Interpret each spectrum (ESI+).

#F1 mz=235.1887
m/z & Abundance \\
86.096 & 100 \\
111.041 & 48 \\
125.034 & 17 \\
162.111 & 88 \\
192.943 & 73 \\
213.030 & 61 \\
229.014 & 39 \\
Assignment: Small ions: 86.096 C5H12N+. Often a marker: 86.096 (leucine or isoleucine immonium); isomers are possible. Formula: undetermined. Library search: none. Observed at 115 s.

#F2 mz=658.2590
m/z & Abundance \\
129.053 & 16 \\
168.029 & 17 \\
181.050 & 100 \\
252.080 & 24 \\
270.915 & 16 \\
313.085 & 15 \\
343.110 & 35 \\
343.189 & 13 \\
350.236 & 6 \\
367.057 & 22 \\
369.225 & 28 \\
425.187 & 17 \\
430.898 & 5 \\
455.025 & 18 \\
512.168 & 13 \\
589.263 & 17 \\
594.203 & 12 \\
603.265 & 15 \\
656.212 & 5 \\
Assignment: Ion formula probably C34H41O13+. What was isolated is the M+1 isotope of that ion. Confidence 0.66. Observed at 211 s.

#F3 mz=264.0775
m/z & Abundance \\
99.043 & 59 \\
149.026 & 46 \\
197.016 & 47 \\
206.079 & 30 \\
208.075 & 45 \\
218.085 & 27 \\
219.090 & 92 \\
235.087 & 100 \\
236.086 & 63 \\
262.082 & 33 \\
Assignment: Ion formula probably C15H10N3O2+. Observed at 298 s.

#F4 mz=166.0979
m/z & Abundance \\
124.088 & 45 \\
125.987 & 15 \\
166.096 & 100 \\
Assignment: Ion formula probably C8H12N3O+. This scan alone may not settle the call. Observed at 303 s.

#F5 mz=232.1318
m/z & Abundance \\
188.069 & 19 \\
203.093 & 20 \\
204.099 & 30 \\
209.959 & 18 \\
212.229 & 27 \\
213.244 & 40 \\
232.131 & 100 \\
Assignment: Ion formula probably C14H18NO2+. Observed at 304 s.

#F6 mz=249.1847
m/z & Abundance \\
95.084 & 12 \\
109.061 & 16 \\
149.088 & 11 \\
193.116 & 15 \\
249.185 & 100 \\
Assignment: Ion formula probably C16H25O2+. Observed at 357 s.

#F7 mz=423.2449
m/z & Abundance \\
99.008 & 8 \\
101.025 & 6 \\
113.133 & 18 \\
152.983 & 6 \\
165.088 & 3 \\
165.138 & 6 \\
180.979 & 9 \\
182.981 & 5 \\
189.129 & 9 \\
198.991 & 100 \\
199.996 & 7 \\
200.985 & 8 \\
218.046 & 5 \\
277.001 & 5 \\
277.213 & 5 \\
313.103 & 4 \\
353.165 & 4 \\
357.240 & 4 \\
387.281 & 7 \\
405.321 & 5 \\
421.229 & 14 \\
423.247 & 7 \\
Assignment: Small ions: 113.133 C8H17+, 99.008 C4H3O3+. Formula: undetermined. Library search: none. Observed at 368 s.

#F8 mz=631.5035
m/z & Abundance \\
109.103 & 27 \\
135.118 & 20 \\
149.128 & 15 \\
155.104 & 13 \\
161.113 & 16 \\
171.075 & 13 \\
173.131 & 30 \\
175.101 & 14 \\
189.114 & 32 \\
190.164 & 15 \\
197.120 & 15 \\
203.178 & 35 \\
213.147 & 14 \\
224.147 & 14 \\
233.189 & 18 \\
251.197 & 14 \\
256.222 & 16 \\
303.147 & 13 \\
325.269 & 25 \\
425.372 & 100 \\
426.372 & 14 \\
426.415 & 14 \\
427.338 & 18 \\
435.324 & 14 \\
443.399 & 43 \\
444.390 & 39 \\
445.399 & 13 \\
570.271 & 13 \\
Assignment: Small ions: 149.128 C6H17N2O2+, 135.118 C10H15+. Formula: undetermined. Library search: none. Observed at 468 s.

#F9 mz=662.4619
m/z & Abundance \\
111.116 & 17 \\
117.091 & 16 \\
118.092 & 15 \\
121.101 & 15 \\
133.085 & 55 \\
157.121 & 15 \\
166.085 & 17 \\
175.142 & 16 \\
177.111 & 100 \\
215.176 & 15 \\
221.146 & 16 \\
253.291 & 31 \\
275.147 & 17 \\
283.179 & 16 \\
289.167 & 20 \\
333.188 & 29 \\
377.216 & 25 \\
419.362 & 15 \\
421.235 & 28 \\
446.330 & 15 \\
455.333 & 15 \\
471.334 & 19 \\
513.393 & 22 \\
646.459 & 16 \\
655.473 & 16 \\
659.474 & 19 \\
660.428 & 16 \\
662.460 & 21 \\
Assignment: Small ions: 121.101 C9H13+, 111.116 C8H15+. Formula: undetermined. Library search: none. Observed at 480 s.

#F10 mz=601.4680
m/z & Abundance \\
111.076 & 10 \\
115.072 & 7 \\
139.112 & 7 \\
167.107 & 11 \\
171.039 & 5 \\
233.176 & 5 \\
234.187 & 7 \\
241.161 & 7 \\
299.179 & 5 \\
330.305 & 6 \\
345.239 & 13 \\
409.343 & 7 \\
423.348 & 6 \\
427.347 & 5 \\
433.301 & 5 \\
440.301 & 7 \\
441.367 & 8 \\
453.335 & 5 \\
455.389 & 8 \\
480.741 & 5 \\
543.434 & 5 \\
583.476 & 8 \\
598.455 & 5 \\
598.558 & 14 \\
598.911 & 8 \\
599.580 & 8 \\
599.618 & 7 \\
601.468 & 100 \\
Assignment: Small ions: 171.039 C6H7N2O4+, 139.112 C9H15O+. Formula: undetermined. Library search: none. Observed at 485 s.

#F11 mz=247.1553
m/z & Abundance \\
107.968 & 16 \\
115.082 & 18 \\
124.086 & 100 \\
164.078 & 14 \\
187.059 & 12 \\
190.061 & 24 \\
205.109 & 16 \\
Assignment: Precursor loses C3H6 to 205.109. Ranked ion formulas (unconfirmed): C13H19N4O+ 0.10. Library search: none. Observed at 520 s.

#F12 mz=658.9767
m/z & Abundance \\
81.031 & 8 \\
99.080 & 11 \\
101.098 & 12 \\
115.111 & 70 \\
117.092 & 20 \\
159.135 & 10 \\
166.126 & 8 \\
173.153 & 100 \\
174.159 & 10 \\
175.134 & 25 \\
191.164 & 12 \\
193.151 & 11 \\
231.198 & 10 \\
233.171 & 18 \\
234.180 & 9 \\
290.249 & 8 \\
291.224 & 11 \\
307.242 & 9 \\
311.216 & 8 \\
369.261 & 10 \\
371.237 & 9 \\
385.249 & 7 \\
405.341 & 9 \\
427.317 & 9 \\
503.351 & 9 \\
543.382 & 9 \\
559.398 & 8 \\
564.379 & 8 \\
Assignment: Formula: undetermined. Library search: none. Observed at 525 s.

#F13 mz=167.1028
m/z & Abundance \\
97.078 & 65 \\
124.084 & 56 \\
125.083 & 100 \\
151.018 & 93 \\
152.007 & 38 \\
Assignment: Ion formula probably C6H11N6+. Observed at 597 s.

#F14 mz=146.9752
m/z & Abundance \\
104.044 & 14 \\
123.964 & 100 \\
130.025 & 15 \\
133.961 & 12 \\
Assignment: Likely inorganic or metal-containing ion. Confidence 0.80. Observed at 599 s.

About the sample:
Species: Homo sapiens
Acquired on: maXis
Preparation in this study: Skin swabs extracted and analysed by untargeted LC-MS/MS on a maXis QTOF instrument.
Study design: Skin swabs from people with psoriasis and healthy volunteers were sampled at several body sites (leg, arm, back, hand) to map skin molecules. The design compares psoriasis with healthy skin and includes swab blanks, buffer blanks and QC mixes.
This injection: material: skin swab; clinical group: psoriasis
Title: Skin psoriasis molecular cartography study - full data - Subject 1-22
